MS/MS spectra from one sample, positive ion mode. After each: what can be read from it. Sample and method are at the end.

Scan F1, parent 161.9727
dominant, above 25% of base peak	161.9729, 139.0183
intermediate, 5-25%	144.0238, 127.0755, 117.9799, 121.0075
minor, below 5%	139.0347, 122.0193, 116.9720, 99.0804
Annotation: No formula scored well. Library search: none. RT = 2156 s

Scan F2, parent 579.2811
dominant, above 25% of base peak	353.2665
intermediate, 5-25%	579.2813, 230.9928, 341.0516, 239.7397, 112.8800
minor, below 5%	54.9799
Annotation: Likely the lipid SQMG 16:0 (C25H48O11S, [M+Na]+). Estimated probability 0.86. RT = 1471 s.
Peak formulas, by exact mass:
m/z 579.2813 precursor
m/z 353.2665 C19H38NaO4+
m/z 341.0516 C9H18NaO10S+
m/z 54.9799 NaO2+

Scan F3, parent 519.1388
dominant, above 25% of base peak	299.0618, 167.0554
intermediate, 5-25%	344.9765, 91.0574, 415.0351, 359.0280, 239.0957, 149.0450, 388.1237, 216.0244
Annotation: Likely siloxane background ion. Estimated probability 0.95. RT = 2138 s

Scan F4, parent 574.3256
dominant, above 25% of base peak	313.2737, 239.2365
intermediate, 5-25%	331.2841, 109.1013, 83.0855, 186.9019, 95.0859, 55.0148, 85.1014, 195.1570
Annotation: Tentatively the lipid SQMG 16:0 (C25H48O11S, [M+NH4]+). Estimated probability 0.57. RT = 1807 s.
Peak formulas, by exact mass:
m/z 331.2841 C19H39O4+
m/z 313.2737 C19H37O3+
m/z 239.2365 C16H31O+
m/z 109.1013 C8H13+
m/z 95.0859 C7H11+
m/z 85.1014 C6H13+
m/z 83.0855 C6H11+

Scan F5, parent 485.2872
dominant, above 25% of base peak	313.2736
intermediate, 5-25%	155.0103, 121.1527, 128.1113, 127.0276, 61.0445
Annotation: Tentatively the lipid LPG 16:0 (C22H45O9P, [M+H]+). Estimated probability 0.51. RT = 2026 s.
Peak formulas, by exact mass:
m/z 313.2736 C19H37O3+
m/z 155.0103 C3H8O5P+

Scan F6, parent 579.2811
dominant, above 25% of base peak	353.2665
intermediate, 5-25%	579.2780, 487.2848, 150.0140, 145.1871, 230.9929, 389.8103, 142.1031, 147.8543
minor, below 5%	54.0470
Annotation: Tentatively the lipid SQMG 16:0 (C25H48O11S, [M+Na]+). Estimated probability 0.51. RT = 1752 s.
Peak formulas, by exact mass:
m/z 579.2780 precursor
m/z 353.2665 C19H38NaO4+

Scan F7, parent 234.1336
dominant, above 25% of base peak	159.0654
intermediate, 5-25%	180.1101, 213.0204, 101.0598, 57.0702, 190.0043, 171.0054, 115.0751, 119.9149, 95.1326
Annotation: C10H20NO5+; most likely C10H16O5 as [M+NH4]+. No structure assigned. Estimated probability 0.86. RT = 2195 s.
Peak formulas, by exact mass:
m/z 159.0654 C7H11O4+ loss of C3H9NO
m/z 115.0751 C6H11O2+
m/z 101.0598 C5H9O2+
m/z 57.0702 C4H9+
Ranked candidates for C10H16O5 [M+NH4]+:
(2-acetyloxy-3-prop-2-enoxypropyl) acetate, C=CCOCC(COC(C)=O)OC(C)=O (0.10)
none of these (0.90)

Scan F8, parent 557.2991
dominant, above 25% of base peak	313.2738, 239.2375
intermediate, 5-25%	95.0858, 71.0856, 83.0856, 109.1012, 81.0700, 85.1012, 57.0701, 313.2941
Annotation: Likely the lipid SQMG 16:0 (C25H48O11S, [M+H]+). Estimated probability 0.73. RT = 2053 s.
Peak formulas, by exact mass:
m/z 313.2738 C19H37O3+
m/z 239.2375 C16H31O+
m/z 109.1012 C8H13+
m/z 95.0858 C7H11+
m/z 85.1012 C6H13+
m/z 83.0856 C6H11+
m/z 81.0700 C6H9+
m/z 71.0856 C5H11+
m/z 57.0701 C4H9+

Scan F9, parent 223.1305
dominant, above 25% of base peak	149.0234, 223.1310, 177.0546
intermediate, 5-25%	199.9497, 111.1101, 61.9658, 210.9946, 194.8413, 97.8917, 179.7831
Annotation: Ion formula C11H20NaO3+; adduct and structure open. Another ion of the same compound would help confirm this. Much of the strong signal is not assigned to this ion. RT = 1553 s

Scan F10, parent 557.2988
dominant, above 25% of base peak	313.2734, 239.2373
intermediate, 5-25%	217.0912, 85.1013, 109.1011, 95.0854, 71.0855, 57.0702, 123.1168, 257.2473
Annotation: Likely the lipid SQMG 16:0 (C25H48O11S, [M+H]+). Estimated probability 0.71. RT = 2117 s.
Peak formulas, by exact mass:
m/z 313.2734 C19H37O3+
m/z 257.2473 C16H33O2+
m/z 239.2373 C16H31O+
m/z 123.1168 C9H15+
m/z 109.1011 C8H13+
m/z 95.0854 C7H11+
m/z 85.1013 C6H13+
m/z 71.0855 C5H11+
m/z 57.0702 C4H9+

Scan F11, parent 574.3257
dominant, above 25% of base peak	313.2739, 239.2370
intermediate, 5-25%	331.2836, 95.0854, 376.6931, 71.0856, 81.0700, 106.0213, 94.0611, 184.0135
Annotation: Tentatively the lipid SQMG 16:0 (C25H48O11S, [M+NH4]+). Estimated probability 0.56. RT = 1634 s.
Peak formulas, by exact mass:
m/z 331.2836 C19H39O4+
m/z 313.2739 C19H37O3+
m/z 239.2370 C16H31O+
m/z 95.0854 C7H11+
m/z 81.0700 C6H9+
m/z 71.0856 C5H11+

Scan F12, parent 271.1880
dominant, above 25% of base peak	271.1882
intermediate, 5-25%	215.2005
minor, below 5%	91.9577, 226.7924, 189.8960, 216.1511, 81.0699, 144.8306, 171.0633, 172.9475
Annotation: Candidate ion formulas, none certain: C13H28NaO4+ (score 0.08, explains 40%). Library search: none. RT = 1742 s

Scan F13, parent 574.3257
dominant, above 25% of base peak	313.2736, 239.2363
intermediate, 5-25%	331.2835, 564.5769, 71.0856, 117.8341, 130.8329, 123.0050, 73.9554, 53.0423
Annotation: Tentatively the lipid SQMG 16:0 (C25H48O11S, [M+NH4]+). Estimated probability 0.55. RT = 1850 s.
Peak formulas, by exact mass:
m/z 313.2736 C19H37O3+
m/z 239.2363 C16H31O+
m/z 71.0856 C5H11+

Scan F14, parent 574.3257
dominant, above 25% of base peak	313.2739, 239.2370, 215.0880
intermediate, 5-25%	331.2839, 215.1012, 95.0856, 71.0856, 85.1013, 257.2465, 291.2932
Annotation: Tentatively the lipid SQMG 16:0 (C25H48O11S, [M+NH4]+). Estimated probability 0.55. RT = 2037 s.
Peak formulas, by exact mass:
m/z 331.2839 C19H39O4+
m/z 313.2739 C19H37O3+
m/z 239.2370 C16H31O+
m/z 95.0856 C7H11+
m/z 85.1013 C6H13+
m/z 71.0856 C5H11+

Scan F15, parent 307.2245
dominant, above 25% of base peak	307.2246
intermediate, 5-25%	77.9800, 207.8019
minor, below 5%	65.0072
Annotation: Ion formula C17H32NaO3+; adduct and structure open. Another ion of the same compound would help confirm this. RT = 1457 s

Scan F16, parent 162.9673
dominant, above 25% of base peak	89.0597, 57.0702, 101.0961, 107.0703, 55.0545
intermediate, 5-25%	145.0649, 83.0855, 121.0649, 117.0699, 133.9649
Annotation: No formula scored well. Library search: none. RT = 2129 s

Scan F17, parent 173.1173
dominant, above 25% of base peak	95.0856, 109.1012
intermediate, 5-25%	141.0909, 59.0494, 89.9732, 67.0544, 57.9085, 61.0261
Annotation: [M+H]+ of C9H16O3; best candidate, uncertain: Hexacyclonate, O=C(O)CC1(CO)CCCCC1. Estimated probability 0.53. RT = 1633 s.
Peak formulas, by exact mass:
m/z 141.0909 C8H13O2+ loss of CH4O
m/z 109.1012 C8H13+ loss of CH2O2 + H2O
m/z 95.0856 C7H11+ loss of C2H6O3
m/z 67.0544 C5H7+
m/z 59.0494 C3H7O+
Ranked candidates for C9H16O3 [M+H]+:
Hexacyclonate, O=C(O)CC1(CO)CCCCC1 (0.53)
none of these (0.47)

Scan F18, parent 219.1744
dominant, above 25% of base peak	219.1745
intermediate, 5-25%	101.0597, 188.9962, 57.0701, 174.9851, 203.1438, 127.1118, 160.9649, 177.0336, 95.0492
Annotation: Best ion formula, uncertain: C15H23O+. RT = 2200 s

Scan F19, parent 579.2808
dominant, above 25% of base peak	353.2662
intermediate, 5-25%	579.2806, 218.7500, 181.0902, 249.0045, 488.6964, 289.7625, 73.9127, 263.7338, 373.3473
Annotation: Tentatively the lipid SQMG 16:0 (C25H48O11S, [M+Na]+). Estimated probability 0.68. RT = 1814 s.
Peak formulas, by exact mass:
m/z 579.2806 precursor
m/z 353.2662 C19H38NaO4+
m/z 249.0045 C6H10NaO7S+
m/z 181.0902 C7H17O3S+

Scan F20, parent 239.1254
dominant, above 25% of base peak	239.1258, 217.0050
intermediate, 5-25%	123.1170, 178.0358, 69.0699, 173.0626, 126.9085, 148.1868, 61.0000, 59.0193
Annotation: Ion formula C11H20NaO4+; adduct and structure open. Another ion of the same compound would help confirm this. RT = 1447 s

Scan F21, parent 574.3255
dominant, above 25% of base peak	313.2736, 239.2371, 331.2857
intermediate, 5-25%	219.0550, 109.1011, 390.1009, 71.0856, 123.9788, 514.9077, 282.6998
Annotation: Tentatively the lipid SQMG 16:0 (C25H48O11S, [M+NH4]+). Estimated probability 0.55. RT = 1894 s.
Peak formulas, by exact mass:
m/z 313.2736 C19H37O3+
m/z 239.2371 C16H31O+
m/z 109.1011 C8H13+
m/z 71.0856 C5H11+

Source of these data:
Source given for the study: environmental samples
Preparation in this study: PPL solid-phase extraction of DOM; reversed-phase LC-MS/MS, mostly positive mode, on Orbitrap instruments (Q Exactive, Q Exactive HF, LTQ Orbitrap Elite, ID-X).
This injection: method: laboratory 24; extract: PPL solid-phase extraction; material: algae extract 5% in marine DOM
Project: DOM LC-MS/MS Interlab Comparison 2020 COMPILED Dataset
